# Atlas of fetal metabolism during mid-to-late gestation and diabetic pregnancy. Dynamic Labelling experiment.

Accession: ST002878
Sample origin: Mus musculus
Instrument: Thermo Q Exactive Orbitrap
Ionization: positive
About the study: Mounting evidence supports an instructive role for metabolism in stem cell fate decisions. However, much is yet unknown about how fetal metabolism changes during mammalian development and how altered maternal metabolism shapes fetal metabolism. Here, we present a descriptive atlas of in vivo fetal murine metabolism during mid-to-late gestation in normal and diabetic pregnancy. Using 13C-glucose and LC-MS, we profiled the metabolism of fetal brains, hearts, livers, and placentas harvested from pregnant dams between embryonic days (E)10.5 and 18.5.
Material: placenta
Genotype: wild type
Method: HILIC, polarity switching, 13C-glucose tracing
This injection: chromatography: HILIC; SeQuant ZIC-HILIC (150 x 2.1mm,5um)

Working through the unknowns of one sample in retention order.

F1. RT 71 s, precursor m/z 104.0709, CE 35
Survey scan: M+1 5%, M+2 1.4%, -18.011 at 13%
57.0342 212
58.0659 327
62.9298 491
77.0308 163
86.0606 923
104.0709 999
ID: Likely formula C4H9NO2 ([M+H]+, ion C4H10NO2+).
Ranked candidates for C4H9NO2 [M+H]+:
3-aminoisobutanoic acid, CC(CN)C(=O)O 0.38
4-amino-3-hydroxybutan-2-one, CC(=O)C(O)CN 0.05
3-amino-1-hydroxybutan-2-one, CC(N)C(=O)CO 0.04
not listed 0.53
Peak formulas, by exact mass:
57.0342: C3H5O+ loss of CH5NO
58.0659: C3H8N+ loss of CH2O2
86.0606: C4H8NO+ loss of H2O
104.0709: C4H10NO2+ precursor

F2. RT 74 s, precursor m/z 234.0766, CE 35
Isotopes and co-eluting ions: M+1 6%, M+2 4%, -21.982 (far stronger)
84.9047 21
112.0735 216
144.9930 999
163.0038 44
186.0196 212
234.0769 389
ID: Tentatively C[N+](C)(CCO)CCCS(=O)(=O)[O-] (C7H17NO4S, [M+Na]+). Likely class: Organic sulfonic acids and derivatives.
Ranked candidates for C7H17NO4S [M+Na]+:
C[N+](C)(CCO)CCCS(=O)(=O)[O-] 0.53
not listed 0.47
Peak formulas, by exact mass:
112.0735: C4H11NNaO+ loss of C3H6O3S
144.9930: C3H6NaO3S+ loss of C4H11NO
163.0038: C3H8NaO4S+ loss of C4H9N
234.0769: C7H17NNaO4S+ precursor

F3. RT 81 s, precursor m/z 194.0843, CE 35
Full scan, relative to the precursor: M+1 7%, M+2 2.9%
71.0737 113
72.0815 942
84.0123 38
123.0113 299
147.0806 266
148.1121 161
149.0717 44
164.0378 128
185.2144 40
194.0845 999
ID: Ion formula probably C7H16NO3S+.
Peak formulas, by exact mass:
72.0815: C4H10N+ loss of C3H6O3S
123.0113: C3H7O3S+ loss of C4H9N
164.0378: C5H10NO3S+ loss of C2H6
194.0845: C7H16NO3S+ precursor

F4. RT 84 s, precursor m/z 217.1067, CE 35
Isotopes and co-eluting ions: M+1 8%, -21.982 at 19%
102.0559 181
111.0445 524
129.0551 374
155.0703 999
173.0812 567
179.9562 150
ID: Tentatively Lactone G (AA-DEG), O=C1CCCCC(=O)OCCOCCO1 (C10H16O5, [M+H]+). This scan alone may not settle the call.
Ranked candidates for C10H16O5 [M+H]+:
Lactone G (AA-DEG), O=C1CCCCC(=O)OCCOCCO1 0.58
not listed 0.42
Peak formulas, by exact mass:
111.0445: C6H7O2+ loss of C4H10O3
129.0551: C6H9O3+ loss of C4H8O2
155.0703: C8H11O3+ loss of C2H6O2
173.0812: C8H13O4+ loss of C2H4O

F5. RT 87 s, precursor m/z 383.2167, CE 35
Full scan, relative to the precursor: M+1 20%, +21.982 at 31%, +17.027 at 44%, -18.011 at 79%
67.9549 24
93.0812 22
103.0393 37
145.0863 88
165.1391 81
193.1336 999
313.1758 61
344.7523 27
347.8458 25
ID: Formula candidates: C19H31N2O6+ 0.68. Top candidate: [M+H]+ of C19H30N2O6. Assuming C19H31N2O6+: assigned ions: 313.1758 C15H25N2O5+, 193.1336 C11H17N2O+, 165.1391 C10H17N2+, 145.0863 C7H13O3+.

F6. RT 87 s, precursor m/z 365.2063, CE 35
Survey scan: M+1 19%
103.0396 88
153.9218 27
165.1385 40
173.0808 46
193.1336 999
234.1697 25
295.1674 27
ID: Formula candidates: C19H29N2O5+ 0.79. Top candidate: [M+H]+ of C19H28N2O5. Assuming C19H29N2O5+: fragment formulas: 193.1336 C11H17N2O+, 173.0808 C8H13O4+, 165.1385 C10H17N2+, 103.0396 C4H7O3+.

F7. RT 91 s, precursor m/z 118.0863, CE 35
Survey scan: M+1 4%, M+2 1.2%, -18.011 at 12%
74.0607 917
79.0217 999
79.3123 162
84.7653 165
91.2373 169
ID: Ion formula C5H12NO2+; adduct and structure open. This scan alone may not settle the call. Some main peaks are unassigned, so the spectrum may be mixed.

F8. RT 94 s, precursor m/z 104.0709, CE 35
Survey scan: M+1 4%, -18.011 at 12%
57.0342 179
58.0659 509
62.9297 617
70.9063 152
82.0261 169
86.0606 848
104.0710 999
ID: Tentatively 3-aminoisobutanoic acid, CC(CN)C(=O)O or a related isomer (C4H9NO2, [M+H]+).
Ranked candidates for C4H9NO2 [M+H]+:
3-aminoisobutanoic acid, CC(CN)C(=O)O 0.38
not listed 0.62
Peak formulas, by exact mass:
57.0342: C3H5O+ loss of CH5NO
58.0659: C3H8N+ loss of CH2O2
86.0606: C4H8NO+ loss of H2O
104.0710: C4H10NO2+ precursor

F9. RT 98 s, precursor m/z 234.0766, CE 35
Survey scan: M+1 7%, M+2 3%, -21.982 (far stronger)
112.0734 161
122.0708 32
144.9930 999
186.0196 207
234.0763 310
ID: Tentatively C[N+](C)(CCO)CCCS(=O)(=O)[O-] (C7H17NO4S, [M+Na]+). Likely class: Organic sulfonic acids and derivatives.
Ranked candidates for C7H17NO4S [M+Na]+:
C[N+](C)(CCO)CCCS(=O)(=O)[O-] 0.52
not listed 0.48
Peak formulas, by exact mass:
112.0734: C4H11NNaO+ loss of C3H6O3S
144.9930: C3H6NaO3S+ loss of C4H11NO
234.0763: C7H17NNaO4S+ precursor

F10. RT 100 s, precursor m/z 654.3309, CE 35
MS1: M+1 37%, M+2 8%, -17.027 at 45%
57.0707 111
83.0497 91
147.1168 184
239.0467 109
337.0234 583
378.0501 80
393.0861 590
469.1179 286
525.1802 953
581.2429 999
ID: Likely CC(C)(C)c1ccc(OP2(=O)OCC3(CO2)COP(=O)(Oc2ccc(C(C)(C)C)cc2C(C)(C)C)OC3)c(C(C)(C)C)c1 (C33H50O8P2, [M+NH4]+).
Ranked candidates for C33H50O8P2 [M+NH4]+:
CC(C)(C)c1ccc(OP2(=O)OCC3(CO2)COP(=O)(Oc2ccc(C(C)(C)C)cc2C(C)(C)C)OC3)c(C(C)(C)C)c1 0.72
not listed 0.28
Peak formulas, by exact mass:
57.0707: C4H9+ (piece *C(C)(C)C)
83.0497: C5H7O+
147.1168: C11H15+
239.0467: C11H12O4P+
337.0234: C11H15O8P2+
378.0501: C13H18NO8P2+
393.0861: C15H23O8P2+
469.1179: C21H27O8P2+ loss of C12H27N
525.1802: C25H35O8P2+ loss of C8H19N
581.2429: C29H43O8P2+ loss of C4H11N

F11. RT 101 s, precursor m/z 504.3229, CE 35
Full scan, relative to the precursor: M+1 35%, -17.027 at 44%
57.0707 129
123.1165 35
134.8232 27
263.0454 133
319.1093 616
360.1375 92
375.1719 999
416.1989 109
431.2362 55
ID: Tentatively CC(C)(C)c1cc2c(c(C(C)(C)C)c1)OP(=O)(O)Oc1c(cc(C(C)(C)C)cc1C(C)(C)C)C2 (C29H43O4P, [M+NH4]+).
Ranked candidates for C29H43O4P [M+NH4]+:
CC(C)(C)c1cc2c(c(C(C)(C)C)c1)OP(=O)(O)Oc1c(cc(C(C)(C)C)cc1C(C)(C)C)C2 0.60
not listed 0.40
Peak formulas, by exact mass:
57.0707: C4H9+
263.0454: C13H12O4P+
319.1093: C17H20O4P+ loss of C12H27N
375.1719: C21H28O4P+ loss of C8H19N
431.2362: C25H36O4P+ loss of C4H11N

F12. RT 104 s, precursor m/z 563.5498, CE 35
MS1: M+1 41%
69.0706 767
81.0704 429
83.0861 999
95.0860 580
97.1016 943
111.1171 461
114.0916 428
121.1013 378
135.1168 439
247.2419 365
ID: Ion formula C36H71N2O2+; adduct and structure open. This scan alone may not settle the call.
Peak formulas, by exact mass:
69.0706: C5H9+
81.0704: C6H9+
83.0861: C6H11+
95.0860: C7H11+
97.1016: C7H13+
111.1171: C8H15+
114.0916: C6H12NO+
121.1013: C9H13+
135.1168: C10H15+
247.2419: C18H31+

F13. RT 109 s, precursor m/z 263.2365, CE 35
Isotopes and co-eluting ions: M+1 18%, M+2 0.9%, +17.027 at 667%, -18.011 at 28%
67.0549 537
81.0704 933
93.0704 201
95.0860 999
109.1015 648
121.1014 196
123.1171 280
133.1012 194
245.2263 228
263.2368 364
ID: Ion formula C18H31O+; adduct and structure open.
Peak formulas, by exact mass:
67.0549: C5H7+ loss of C13H24O
81.0704: C6H9+ loss of C12H22O
93.0704: C7H9+ loss of C11H22O
95.0860: C7H11+ loss of C11H20O
109.1015: C8H13+ loss of C10H18O
121.1014: C9H13+ loss of C9H18O
123.1171: C9H15+ loss of C9H16O
133.1012: C10H13+ loss of C8H18O
245.2263: C18H29+ loss of H2O
263.2368: C18H31O+ precursor

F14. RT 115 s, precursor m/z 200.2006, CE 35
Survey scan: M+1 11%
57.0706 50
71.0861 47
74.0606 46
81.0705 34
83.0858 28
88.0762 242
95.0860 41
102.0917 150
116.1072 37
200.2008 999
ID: [M+H]+ of C12H25NO; probably Dodecanamide, CCCCCCCCCCCC(N)=O or a near isomer.
Ranked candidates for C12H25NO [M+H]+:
Dodecanamide, CCCCCCCCCCCC(N)=O 0.80
not listed 0.20
Peak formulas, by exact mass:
57.0706: C4H9+ loss of C8H17NO
71.0861: C5H11+ loss of C7H15NO
74.0606: C3H8NO+ loss of C9H18
81.0705: C6H9+ loss of C6H17NO
83.0858: C6H11+ loss of C6H15NO
88.0762: C4H10NO+ loss of C8H16
95.0860: C7H11+ loss of C5H15NO
102.0917: C5H12NO+ loss of C7H14
116.1072: C6H14NO+ loss of C6H12
200.2008: C12H26NO+ precursor

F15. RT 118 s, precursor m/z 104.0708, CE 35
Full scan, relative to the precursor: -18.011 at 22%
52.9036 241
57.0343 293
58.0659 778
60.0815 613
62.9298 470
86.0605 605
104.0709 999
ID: [M+H]+ of C4H9NO2; probably 3-aminoisobutanoic acid, CC(CN)C(=O)O or a near isomer.
Ranked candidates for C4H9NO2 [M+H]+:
3-aminoisobutanoic acid, CC(CN)C(=O)O 0.35
not listed 0.65
Peak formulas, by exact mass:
57.0343: C3H5O+ loss of CH5NO
58.0659: C3H8N+ loss of CH2O2
60.0815: C3H10N+ loss of CO2
86.0605: C4H8NO+ loss of H2O
104.0709: C4H10NO2+ precursor

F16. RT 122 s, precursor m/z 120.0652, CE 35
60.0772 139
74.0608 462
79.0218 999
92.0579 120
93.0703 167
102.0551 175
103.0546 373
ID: Likely formula C4H9NO3 ([M+H]+, ion C4H10NO3+). The spectrum may be mixed.

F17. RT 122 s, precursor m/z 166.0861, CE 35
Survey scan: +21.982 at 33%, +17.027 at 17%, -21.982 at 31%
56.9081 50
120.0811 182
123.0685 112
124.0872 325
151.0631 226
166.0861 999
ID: Likely formula C9H11NO2 ([M+H]+, ion C9H12NO2+).
Ranked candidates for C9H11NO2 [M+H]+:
1-methyl-2,3-dihydroindole-4,5-diol, CN1CCc2c1ccc(O)c2O 0.23
5-hydroxy-2-propan-2-ylpyridine-4-carbaldehyde, CC(C)c1cc(C=O)c(O)cn1 0.18
4-(Dimethylamino)benzoic acid, CN(C)c1ccc(C(=O)O)cc1 0.09
not listed 0.50
Peak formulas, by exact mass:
120.0811: C8H10N+ loss of CH2O2
123.0685: C7H9NO+•
151.0631: C8H9NO2+•
166.0861: C9H12NO2+ precursor

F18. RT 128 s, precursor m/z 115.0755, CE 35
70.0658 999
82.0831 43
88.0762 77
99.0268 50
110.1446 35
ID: Small ions: 70.0658 C4H8N+. The spectrum may be mixed.

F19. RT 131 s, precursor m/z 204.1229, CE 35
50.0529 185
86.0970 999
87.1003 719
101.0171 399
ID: Ion formula probably C9H18NO4+. Some main peaks are unassigned, so the spectrum may be mixed. The spectrum may be mixed.

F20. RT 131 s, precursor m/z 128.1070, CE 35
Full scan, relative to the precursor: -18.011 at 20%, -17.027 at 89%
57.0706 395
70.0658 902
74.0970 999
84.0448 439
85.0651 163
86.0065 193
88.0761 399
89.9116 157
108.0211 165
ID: Ion formula probably C7H14NO+.
Peak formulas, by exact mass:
57.0706: C4H9+ loss of C3H5NO
70.0658: C4H8N+ loss of C3H6O
74.0970: C4H12N+ loss of C3H2O
84.0448: C4H6NO+ loss of C3H8
85.0651: C5H9O+ loss of C2H5N
88.0761: C4H10NO+ loss of C3H4

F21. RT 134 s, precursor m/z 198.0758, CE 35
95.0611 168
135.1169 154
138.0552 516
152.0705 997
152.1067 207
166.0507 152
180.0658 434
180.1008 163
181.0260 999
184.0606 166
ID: Ion formula C9H12NO4+; adduct and structure open. The spectrum may be mixed.
Peak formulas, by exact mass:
138.0552: C7H8NO2+ loss of C2H4O2
152.0705: C8H10NO2+ loss of CH2O2
166.0507: C8H8NO3+ loss of CH4O
180.0658: C9H10NO3+ loss of H2O
184.0606: C8H10NO4+ loss of CH2

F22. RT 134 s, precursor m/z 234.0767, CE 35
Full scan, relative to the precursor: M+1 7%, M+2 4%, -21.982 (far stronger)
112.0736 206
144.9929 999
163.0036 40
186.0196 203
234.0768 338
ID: Tentatively C[N+](C)(CCO)CCCS(=O)(=O)[O-] (C7H17NO4S, [M+Na]+).
Ranked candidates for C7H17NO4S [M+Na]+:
C[N+](C)(CCO)CCCS(=O)(=O)[O-] 0.53
not listed 0.47
Peak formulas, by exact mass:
112.0736: C4H11NNaO+ loss of C3H6O3S
144.9929: C3H6NaO3S+ loss of C4H11NO
234.0768: C7H17NNaO4S+ precursor

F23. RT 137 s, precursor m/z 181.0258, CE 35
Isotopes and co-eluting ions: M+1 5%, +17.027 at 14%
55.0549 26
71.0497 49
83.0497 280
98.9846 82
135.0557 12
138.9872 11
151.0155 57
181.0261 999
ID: Likely formula C5H9O5P ([M+H]+, ion C5H10O5P+).
Ranked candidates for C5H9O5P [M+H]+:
O=P12OCC(CO)(CO1)CO2 0.31
O=P1(O)OCC2(COC2)CO1 (in silico) 0.06
not listed 0.63
Peak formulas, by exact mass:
55.0549: C4H7+ loss of CH3O5P
71.0497: C4H7O+ loss of CH3O4P
83.0497: C5H7O+ loss of H3PO4
98.9846: H4O4P+ loss of C5H6O
151.0155: C4H8O4P+ loss of CH2O
181.0261: C5H10O5P+ precursor

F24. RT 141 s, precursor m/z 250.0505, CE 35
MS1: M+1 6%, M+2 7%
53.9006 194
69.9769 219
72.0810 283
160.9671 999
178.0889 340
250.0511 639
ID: Likely inorganic or metal-containing ion.

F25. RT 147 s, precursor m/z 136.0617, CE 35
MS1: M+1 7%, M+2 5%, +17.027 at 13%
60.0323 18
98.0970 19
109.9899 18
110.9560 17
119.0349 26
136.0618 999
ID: Ion formula C5H6N5+; adduct and structure open.

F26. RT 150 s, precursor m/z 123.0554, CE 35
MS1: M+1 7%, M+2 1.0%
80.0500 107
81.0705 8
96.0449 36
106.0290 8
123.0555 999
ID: [M+H]+ of C6H6N2O; probably Nicotinamide, NC(=O)c1cccnc1 or a near isomer.
Ranked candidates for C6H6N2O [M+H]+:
Nicotinamide, NC(=O)c1cccnc1 0.46
not listed 0.54
Peak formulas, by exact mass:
80.0500: C5H6N+ loss of HNCO
96.0449: C5H6NO+ loss of HCN
106.0290: C6H4NO+ loss of NH3
123.0555: C6H7N2O+ precursor

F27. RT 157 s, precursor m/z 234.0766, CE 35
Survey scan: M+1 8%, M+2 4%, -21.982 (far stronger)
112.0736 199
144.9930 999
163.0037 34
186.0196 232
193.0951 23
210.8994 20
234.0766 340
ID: Tentatively C[N+](C)(CCO)CCCS(=O)(=O)[O-] (C7H17NO4S, [M+Na]+).
Ranked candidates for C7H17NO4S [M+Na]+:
C[N+](C)(CCO)CCCS(=O)(=O)[O-] 0.52
not listed 0.48
Peak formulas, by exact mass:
112.0736: C4H11NNaO+ loss of C3H6O3S
144.9930: C3H6NaO3S+ loss of C4H11NO
234.0766: C7H17NNaO4S+ precursor

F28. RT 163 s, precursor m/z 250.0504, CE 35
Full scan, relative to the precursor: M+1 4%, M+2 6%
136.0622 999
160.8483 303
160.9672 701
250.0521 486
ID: Ion formula probably C7H17KNO4S+. Another ion of the same compound would help confirm this. Some main peaks are unassigned, so the spectrum may be mixed.

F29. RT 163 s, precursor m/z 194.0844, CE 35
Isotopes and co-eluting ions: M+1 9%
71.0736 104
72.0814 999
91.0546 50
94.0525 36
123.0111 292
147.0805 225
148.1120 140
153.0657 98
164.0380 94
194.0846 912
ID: Ion formula probably C7H16NO3S+.
Peak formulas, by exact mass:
72.0814: C4H10N+ loss of C3H6O3S
91.0546: C7H7+ loss of H9NO3S
123.0111: C3H7O3S+ loss of C4H9N
164.0380: C5H10NO3S+ loss of C2H6
194.0846: C7H16NO3S+ precursor

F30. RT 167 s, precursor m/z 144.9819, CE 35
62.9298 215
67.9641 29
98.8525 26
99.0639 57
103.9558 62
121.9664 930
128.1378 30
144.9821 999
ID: Likely inorganic or metal-containing ion.
